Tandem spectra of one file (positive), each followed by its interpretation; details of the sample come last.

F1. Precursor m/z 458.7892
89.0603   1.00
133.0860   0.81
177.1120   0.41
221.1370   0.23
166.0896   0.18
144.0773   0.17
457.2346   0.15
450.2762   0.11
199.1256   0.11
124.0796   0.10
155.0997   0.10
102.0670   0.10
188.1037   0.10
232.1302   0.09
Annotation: Low-mass fragments fit 144.0773 C5H10N3O2+, 89.0603 C4H9O2+. It comes off at 3.5 min.

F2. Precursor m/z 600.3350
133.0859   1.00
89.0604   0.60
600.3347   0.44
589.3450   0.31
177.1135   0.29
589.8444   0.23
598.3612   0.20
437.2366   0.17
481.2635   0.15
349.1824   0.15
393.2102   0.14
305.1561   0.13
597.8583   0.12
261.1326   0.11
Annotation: Low-mass fragments fit 89.0604 C4H9O2+. It comes off at 3.5 min.

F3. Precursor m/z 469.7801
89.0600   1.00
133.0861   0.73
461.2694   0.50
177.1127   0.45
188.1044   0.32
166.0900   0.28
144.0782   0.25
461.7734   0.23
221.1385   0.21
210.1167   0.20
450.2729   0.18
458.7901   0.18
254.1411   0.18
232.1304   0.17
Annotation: Low-mass fragments fit 89.0600 C4H9O2+. It comes off at 3.5 min.

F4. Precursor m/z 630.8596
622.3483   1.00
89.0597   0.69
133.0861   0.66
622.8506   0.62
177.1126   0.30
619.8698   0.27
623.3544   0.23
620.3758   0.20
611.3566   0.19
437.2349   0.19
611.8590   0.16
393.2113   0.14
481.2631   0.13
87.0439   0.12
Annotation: Low-mass fragments fit 89.0597 C4H9O2+, 87.0439 C4H7O2+. It comes off at 3.5 min.

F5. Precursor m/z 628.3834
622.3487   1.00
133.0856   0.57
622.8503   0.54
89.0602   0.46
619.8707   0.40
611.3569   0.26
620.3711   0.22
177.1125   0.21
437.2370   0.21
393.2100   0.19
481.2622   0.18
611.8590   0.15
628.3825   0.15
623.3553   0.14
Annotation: Neutral losses: NH3 to 611.3569. Low-mass fragments fit 89.0602 C4H9O2+. It comes off at 3.6 min.

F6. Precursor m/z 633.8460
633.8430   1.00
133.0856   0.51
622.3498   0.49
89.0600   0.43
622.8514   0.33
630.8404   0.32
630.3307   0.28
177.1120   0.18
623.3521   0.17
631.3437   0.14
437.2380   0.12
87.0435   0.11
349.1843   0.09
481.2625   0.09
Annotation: Low-mass fragments fit 89.0600 C4H9O2+. It comes off at 3.6 min.

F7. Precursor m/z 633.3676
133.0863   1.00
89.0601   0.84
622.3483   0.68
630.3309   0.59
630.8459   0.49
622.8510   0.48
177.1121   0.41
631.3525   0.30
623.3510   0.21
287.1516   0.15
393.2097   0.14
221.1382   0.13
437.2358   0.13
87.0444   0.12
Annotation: Tentative composition C28H57O15+. A better scan would help confirm this. It comes off at 3.6 min.

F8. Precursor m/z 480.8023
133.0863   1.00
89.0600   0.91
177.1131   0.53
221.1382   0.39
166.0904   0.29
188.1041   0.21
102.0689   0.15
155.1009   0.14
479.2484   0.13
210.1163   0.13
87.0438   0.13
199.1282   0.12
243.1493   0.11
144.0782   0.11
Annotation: Low-mass fragments fit 89.0600 C4H9O2+, 87.0438 C4H7O2+. It comes off at 3.6 min.

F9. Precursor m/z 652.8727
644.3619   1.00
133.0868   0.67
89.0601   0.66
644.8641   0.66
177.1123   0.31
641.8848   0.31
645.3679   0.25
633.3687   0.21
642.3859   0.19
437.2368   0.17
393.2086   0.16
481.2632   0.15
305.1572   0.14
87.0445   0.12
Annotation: Low-mass fragments fit 89.0601 C4H9O2+, 87.0445 C4H7O2+. It comes off at 3.6 min.

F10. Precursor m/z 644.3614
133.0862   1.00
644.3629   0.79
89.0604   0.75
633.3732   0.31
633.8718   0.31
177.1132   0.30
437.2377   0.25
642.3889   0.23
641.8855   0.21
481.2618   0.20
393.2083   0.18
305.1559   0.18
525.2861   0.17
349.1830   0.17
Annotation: Low-mass fragments fit 89.0604 C4H9O2+. It comes off at 3.6 min.

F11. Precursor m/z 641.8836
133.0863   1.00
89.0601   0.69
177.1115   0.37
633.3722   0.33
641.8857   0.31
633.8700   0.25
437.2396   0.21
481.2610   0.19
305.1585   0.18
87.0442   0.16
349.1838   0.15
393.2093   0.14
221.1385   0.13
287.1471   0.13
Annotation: Low-mass fragments fit 89.0601 C4H9O2+, 87.0442 C4H7O2+. It comes off at 3.6 min.

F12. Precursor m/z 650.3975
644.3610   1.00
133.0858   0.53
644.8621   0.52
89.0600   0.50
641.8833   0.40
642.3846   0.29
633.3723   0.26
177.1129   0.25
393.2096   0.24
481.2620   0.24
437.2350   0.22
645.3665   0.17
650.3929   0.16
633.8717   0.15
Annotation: Tentative composition C28H60NO15+. A better scan would help confirm this. Some main peaks are unassigned, so the spectrum may be mixed. It comes off at 3.6 min.

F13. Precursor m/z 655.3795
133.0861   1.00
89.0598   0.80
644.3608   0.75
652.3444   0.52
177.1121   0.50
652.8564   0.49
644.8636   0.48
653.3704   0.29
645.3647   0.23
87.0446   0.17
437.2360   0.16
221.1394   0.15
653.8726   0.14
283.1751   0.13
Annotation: Low-mass fragments fit 89.0598 C4H9O2+, 87.0446 C4H7O2+. It comes off at 3.6 min.

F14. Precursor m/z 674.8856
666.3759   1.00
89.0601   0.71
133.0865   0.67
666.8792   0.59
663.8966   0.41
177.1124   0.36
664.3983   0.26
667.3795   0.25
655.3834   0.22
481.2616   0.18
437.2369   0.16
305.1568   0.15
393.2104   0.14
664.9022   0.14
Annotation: Low-mass fragments fit 89.0601 C4H9O2+. It comes off at 3.6 min.

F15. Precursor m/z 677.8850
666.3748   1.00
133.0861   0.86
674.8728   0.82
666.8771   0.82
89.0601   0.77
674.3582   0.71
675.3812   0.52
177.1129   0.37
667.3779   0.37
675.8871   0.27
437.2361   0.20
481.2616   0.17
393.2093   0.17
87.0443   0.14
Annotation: Low-mass fragments fit 89.0601 C4H9O2+, 87.0443 C4H7O2+. It comes off at 3.6 min.

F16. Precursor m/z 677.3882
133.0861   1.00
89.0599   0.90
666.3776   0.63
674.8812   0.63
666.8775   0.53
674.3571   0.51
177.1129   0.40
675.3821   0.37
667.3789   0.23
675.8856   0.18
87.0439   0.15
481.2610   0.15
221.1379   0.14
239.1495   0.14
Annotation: Low-mass fragments fit 89.0599 C4H9O2+, 87.0439 C4H7O2+. It comes off at 3.6 min.

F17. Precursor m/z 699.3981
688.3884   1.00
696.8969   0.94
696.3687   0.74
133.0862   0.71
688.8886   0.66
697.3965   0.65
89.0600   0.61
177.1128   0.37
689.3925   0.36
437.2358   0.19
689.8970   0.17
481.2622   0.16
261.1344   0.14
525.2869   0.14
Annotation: Low-mass fragments fit 89.0600 C4H9O2+. It comes off at 3.6 min.

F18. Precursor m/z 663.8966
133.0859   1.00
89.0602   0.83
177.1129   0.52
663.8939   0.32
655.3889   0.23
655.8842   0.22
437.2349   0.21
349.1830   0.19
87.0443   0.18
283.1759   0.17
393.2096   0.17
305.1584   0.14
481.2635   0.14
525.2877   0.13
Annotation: Low-mass fragments fit 89.0602 C4H9O2+, 87.0443 C4H7O2+. It comes off at 3.6 min.

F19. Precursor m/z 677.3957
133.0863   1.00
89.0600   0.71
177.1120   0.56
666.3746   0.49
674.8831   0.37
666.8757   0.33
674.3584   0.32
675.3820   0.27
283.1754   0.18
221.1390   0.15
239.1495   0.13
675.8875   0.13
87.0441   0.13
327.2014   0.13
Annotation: Tentative composition C30H61O16+. A better scan would help confirm this. It comes off at 3.6 min.
Peak formulas, by exact mass: 327.2014 = C14H31O8+; 283.1754 = C12H27O7+; 239.1495 = C10H23O6+; 221.1390 = C10H21O5+; 89.0600 = C4H9O2+; 87.0441 = C4H7O2+

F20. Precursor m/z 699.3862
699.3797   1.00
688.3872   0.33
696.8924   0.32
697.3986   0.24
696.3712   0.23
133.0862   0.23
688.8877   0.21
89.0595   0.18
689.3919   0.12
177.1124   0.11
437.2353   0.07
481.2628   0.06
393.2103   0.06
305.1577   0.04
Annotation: Low-mass fragments fit 89.0595 C4H9O2+. It comes off at 3.6 min.

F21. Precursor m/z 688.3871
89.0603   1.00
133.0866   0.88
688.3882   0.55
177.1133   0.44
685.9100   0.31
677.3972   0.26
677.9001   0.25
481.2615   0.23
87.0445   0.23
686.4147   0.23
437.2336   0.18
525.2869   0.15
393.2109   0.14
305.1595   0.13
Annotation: Low-mass fragments fit 89.0603 C4H9O2+, 87.0445 C4H7O2+. It comes off at 3.6 min.

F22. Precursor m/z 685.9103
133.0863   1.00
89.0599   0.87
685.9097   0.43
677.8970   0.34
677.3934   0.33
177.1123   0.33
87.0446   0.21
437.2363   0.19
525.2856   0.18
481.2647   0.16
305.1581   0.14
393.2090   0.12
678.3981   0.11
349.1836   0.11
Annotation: Low-mass fragments fit 89.0599 C4H9O2+, 87.0446 C4H7O2+. It comes off at 3.6 min.

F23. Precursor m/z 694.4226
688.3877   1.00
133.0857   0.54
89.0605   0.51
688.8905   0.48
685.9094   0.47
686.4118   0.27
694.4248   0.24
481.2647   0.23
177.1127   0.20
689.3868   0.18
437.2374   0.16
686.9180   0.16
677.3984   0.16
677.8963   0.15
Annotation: Tentative composition C30H64NO16+. A better scan would help confirm this. Some main peaks are unassigned, so the spectrum may be mixed. It comes off at 3.6 min.

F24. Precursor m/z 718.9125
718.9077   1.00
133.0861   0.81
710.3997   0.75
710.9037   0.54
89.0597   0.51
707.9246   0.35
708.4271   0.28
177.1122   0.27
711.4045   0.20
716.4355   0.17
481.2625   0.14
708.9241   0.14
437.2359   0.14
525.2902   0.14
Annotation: Low-mass fragments fit 89.0597 C4H9O2+. It comes off at 3.7 min.

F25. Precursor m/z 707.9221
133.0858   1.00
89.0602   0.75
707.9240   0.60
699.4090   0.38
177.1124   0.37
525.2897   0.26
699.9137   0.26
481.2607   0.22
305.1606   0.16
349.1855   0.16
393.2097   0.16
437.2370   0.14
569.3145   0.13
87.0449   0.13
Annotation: Low-mass fragments fit 89.0602 C4H9O2+, 87.0449 C4H7O2+. It comes off at 3.7 min.

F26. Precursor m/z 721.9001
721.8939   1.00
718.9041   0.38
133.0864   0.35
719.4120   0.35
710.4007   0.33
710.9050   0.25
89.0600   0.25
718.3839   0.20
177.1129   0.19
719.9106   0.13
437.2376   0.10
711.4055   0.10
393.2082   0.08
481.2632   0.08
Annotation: Low-mass fragments fit 89.0600 C4H9O2+. It comes off at 3.7 min.

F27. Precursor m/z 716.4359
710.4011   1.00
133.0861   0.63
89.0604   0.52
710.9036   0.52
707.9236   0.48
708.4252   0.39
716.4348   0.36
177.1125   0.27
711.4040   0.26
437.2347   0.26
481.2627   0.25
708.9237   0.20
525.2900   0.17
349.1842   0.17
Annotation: Tentative composition C36H58N7O8+. This spectrum alone may not be enough to confirm it. It comes off at 3.7 min.

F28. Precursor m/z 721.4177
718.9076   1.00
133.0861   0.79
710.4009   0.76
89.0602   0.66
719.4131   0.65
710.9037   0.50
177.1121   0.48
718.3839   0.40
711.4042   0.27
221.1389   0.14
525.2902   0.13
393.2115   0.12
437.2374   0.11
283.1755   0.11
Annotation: Low-mass fragments fit 89.0602 C4H9O2+. It comes off at 3.7 min.

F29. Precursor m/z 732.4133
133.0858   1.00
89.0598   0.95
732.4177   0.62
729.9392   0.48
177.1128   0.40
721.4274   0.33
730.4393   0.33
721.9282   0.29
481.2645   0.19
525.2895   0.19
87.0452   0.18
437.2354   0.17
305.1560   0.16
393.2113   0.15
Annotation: Low-mass fragments fit 89.0598 C4H9O2+. It comes off at 3.7 min.

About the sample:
Organism: Homo sapiens
Acquired on: maXis
Study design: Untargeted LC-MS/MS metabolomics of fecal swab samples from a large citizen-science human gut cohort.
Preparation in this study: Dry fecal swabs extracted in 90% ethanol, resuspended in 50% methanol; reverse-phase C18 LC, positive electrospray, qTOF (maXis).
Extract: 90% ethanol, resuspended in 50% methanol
Clinical group: unhealthy (not otherwise specified)
Material: feces
Data set: AmericanGut3K dataset
Keywords: Fecal
